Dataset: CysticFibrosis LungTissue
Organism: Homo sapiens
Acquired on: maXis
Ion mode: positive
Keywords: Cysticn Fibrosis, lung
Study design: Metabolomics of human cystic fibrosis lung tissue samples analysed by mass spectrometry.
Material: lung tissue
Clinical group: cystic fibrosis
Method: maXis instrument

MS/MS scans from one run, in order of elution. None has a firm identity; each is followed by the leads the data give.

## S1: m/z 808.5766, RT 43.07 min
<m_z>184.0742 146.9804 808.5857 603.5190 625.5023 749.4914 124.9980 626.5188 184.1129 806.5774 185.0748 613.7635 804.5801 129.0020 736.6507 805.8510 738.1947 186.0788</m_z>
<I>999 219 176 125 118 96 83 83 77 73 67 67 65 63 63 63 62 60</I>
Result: Tentatively the lipid PC 38:5 (C46H82NO8P, [M+H]+).
Peaks: 184.1129 C13H14N+; 808.5857 precursor

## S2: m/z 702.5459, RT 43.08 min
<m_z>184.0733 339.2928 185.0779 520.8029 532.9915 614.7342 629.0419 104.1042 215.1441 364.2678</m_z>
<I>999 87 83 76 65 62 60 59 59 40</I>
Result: Ion formula probably C39H77NO7P+. Class: Glycerophospholipids.
Peaks: 215.1441 C15H19O+

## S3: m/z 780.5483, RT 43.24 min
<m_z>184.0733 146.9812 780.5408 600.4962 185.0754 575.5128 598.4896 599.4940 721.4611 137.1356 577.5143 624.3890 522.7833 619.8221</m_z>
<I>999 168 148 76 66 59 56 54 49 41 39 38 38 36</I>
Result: C44H79NO8P+; most likely C44H78NO8P as [M+H]+. No structure assigned. Class: Glycerophospholipids.

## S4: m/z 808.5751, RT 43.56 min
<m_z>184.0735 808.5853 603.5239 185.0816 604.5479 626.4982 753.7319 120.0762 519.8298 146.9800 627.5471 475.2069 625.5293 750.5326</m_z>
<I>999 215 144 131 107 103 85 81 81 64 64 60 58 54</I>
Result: Ion formula probably C44H84NNaO8P+. This ion alone may not settle the call.
Peaks: 185.0816 C9H13O4+; 808.5853 precursor

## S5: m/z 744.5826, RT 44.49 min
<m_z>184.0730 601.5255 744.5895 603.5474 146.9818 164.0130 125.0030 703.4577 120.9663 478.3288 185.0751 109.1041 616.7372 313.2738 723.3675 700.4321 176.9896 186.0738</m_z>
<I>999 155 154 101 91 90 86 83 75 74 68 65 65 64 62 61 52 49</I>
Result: Tentatively the lipid PC O-34:2 (C42H82NO7P, [M+H]+).
Peaks: 313.2738 C19H37O3+; 478.3288 C24H49NO6P+; 603.5474 C36H76O4P+; 744.5895 precursor

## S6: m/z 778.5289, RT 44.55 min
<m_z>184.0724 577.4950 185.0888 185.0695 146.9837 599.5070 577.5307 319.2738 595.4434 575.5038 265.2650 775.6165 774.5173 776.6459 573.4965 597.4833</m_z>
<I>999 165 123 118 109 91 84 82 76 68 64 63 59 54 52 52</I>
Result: Ion formula probably C42H78NNaO8P+. This ion alone may not settle the call.

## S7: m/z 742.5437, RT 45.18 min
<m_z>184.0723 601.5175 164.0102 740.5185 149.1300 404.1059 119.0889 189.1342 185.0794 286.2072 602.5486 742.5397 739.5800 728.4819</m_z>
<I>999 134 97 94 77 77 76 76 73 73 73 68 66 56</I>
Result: Ion formula probably C41H77NO8P+. A better scan would help confirm this.
Peaks: 164.0102 C4H7NO4P+; 185.0794 C9H13O4+; 601.5175 C39H69O4+; 742.5397 precursor

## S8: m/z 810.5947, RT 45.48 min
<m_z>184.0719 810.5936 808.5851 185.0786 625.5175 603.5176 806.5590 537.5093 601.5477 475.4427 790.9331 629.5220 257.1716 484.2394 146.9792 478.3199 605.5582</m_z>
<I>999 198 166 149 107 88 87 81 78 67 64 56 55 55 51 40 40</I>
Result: C46H85NO8P+; most likely C46H84NO8P as [M+H]+. No structure assigned. Class: Glycerophospholipids.
Peaks: 537.5093 C38H65O+; 810.5936 precursor

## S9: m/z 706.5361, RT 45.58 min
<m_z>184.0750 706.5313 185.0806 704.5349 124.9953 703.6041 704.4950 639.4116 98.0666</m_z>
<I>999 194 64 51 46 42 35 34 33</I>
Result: Probably PC 30:0, C38H76NO8P, as [M+H]+.

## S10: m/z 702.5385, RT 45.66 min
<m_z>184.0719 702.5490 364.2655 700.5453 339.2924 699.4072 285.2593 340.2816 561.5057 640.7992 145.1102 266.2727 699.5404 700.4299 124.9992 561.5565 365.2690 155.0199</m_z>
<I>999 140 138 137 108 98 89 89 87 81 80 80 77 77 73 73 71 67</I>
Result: Ion formula probably C39H77NO7P+.
Peaks: 124.9992 C2H6O4P+; 285.2593 C21H33+; 340.2816 C20H38NO3+; 365.2690 C22H37O4+

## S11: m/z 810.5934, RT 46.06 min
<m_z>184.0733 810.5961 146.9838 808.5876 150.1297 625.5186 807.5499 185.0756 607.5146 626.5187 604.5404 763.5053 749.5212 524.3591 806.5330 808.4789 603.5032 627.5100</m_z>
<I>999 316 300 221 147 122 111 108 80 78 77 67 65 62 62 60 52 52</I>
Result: C46H85NO8P+; most likely C46H84NO8P as [M+H]+. No structure assigned. Class: Glycerophospholipids.
Peaks: 146.9838 C4H4O4P+; 150.1297 C10H16N+; 603.5032 C38H67O5+; 604.5404 C35H75NO4P+; 810.5961 precursor

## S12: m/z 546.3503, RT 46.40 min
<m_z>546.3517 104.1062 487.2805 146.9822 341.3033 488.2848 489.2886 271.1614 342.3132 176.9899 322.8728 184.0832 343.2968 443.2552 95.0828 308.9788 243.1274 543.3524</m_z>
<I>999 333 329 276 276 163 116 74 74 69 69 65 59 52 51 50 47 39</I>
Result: Tentatively the lipid LPC 18:0 (C26H54NO7P, [M+Na]+).
Peaks: 104.1062 C5H14NO+; 146.9822 C2H5NaO4P+; 341.3033 C21H41O3+; 443.2552 C21H41NaO6P+; 487.2805 C23H45NaO7P+ (C3H9N lost); 546.3517 precursor

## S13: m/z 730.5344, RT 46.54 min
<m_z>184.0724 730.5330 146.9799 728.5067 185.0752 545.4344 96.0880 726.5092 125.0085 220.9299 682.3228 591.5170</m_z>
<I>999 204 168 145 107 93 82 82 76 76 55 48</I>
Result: C40H77NO8P+; most likely C40H76NO8P as [M+H]+. No structure assigned. Class: Glycerophospholipids.
Peaks: 545.4344 C31H62O5P+; 730.5330 precursor

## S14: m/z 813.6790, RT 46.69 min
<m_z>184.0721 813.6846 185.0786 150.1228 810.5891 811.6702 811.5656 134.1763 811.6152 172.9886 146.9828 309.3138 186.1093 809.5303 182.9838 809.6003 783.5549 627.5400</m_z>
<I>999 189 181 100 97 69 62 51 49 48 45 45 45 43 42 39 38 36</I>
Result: Ion formula probably C47H94N2O6P+. A better scan would help confirm this.
Peaks: 146.9828 C4H4O4P+; 182.9838 C7H4O4P+; 309.3138 C21H41O+; 813.6846 precursor

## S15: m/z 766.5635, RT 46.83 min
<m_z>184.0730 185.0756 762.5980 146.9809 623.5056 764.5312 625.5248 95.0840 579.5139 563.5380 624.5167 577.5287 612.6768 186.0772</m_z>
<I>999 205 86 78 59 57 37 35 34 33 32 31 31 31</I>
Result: C40H81NO10P+; most likely C40H80NO10P as [M+H]+. No structure assigned. Class: Glycerophospholipids.

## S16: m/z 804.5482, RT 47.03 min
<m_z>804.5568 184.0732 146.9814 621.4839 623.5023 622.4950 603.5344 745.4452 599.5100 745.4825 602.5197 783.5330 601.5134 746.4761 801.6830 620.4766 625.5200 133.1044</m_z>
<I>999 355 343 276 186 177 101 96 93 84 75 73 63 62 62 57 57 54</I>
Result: Tentatively the lipid PC 38:7 (C46H78NO8P, [M+H]+).
Peaks: 603.5344 C39H71O4+; 745.4825 C43H70O8P+ (C3H9N lost); 746.4761 C42H69NO8P+ (C4H10 lost); 804.5568 precursor

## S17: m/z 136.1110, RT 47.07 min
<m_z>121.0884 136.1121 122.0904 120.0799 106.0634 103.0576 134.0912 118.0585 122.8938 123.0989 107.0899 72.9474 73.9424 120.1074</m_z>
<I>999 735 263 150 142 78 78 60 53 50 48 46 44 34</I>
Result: Ion formula probably C9H14N+. A better scan would help confirm this.
Peaks: 106.0634 C7H8N+ (C2H6 lost); 120.0799 C8H10N+ (CH4 lost); 136.1121 precursor

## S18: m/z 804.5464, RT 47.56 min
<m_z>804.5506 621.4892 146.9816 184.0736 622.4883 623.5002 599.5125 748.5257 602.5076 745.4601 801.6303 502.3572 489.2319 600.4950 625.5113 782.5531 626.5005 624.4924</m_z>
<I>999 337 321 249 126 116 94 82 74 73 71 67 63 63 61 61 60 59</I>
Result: Tentatively the lipid PC 38:7 (C46H78NO8P, [M+H]+). A better scan would help confirm this.
Peaks: 748.5257 C43H75NO7P+ (C3H4O lost); 804.5506 precursor

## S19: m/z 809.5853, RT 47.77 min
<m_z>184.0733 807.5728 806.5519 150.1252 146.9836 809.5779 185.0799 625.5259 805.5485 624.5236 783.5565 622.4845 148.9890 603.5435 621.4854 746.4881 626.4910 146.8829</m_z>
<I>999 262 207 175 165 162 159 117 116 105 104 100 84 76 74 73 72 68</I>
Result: Ion formula probably C45H82N2O8P+.
Peaks: 146.9836 C4H4O4P+; 185.0799 C9H13O4+; 622.4845 C33H69NO7P+; 783.5565 C43H80N2O8P+ (C2H2 lost)

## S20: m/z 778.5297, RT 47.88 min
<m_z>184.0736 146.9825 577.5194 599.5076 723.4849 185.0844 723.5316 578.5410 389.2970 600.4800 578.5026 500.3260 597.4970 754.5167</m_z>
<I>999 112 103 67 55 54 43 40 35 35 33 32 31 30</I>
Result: Ion formula probably C44H77NO8P+.
Peaks: 146.9825 C4H4O4P+; 577.5194 C37H69O4+; 599.5076 C39H67O4+; 723.5316 C42H76O7P+ (C2HNO lost)

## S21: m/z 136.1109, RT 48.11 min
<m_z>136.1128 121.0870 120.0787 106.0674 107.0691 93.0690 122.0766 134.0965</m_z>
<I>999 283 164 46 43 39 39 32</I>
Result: Ion formula C9H14N+; adduct and structure open.

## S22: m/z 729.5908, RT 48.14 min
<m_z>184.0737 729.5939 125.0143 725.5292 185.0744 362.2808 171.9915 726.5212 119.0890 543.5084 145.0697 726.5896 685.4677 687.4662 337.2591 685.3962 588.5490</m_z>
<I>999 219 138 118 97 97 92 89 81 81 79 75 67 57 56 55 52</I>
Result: Probably SM 36:2;O2, C41H81N2O6P, as [M+H]+.
Peaks: 588.5490 C35H75NO3P+; 729.5939 precursor

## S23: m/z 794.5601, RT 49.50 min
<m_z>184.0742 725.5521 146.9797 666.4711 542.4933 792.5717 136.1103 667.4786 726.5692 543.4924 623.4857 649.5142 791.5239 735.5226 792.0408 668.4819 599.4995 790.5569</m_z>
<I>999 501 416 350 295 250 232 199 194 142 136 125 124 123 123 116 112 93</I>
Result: Ion formula probably C45H81NO8P+. This ion alone may not settle the call.
Peaks: 542.4933 C36H64NO2+; 543.4924 C33H68O3P+; 667.4786 C42H68O4P+; 725.5521 C42H78O7P+ (C3H3NO lost)

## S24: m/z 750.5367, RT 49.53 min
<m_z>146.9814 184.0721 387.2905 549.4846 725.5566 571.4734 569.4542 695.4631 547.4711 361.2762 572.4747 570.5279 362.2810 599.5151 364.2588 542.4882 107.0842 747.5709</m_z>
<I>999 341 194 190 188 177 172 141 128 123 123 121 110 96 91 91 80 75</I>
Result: Ion formula probably C43H77NO7P+. A better scan would help confirm this.
Peaks: 107.0842 C8H11+; 361.2762 C23H37O3+; 364.2588 C18H39NO4P+; 387.2905 C25H39O3+; 570.5279 C38H68NO2+; 571.4734 C37H63O4+; 599.5151 C36H72O4P+

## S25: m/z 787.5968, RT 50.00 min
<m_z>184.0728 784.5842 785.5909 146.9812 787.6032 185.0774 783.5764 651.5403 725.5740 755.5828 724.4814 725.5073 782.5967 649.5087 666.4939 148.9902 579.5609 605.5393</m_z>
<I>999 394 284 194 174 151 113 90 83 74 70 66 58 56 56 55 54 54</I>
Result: Ion formula probably C43H84N2O8P+.
